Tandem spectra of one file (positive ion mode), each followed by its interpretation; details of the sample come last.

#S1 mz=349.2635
349.264/100.0 precursor,347.248/1.2,334.237/1.4,333.235/3.7,319.219/1.2,306.234/1.0,253.171/1.0,216.156/1.5,215.155/6.0 C14H19N2+,214.148/2.6,134.102/1.0,133.101/12.6 C10H13+,107.086/1.0 C8H11+,105.067/1.9
Tentative composition C24H33N2+. tR 402 s.

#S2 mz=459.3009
459.301/100.0 precursor,346.237/5.1,345.231/21.1,344.225/36.1 C24H28N2+•,330.207/2.6,329.200/9.9
Tentative composition C30H39N2O2+. tR 412 s.
Ranked candidates: CCOC(=O)CCC[N+]1=c2cc3c(cc2C(C)=CC1(C)C)=Cc1ccc(N(C)C)cc1C3(C)C as [M]+ (24%) | CCCCCCCc1ccc(-c2ncc(-c3ccc(CCCCCCC(=O)O)cc3)cn2)cc1 as [M+H]+ (5%) | other (71%)

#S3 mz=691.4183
359.211/3.3,358.207/24.5,357.204/100.0 C20H30NaO4+,276.165/2.3,275.161/14.9 C15H24NaO3+,258.155/13.9,257.151/76.0 C15H22NaO2+,235.169/2.5,217.159/3.1,123.042/6.0 C5H8NaO2+
Tentative composition C40H60NaO8+. Class: Prenol lipids. tR 422 s.

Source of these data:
Source given for the study: food metagenome
Mass spectrometer: maXis
Study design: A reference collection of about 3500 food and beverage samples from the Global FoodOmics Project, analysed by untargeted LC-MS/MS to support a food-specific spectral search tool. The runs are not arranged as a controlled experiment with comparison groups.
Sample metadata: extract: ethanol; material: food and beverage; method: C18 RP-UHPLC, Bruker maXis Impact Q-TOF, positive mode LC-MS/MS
Title: Global Foodomics dataset 3500
Keywords: food
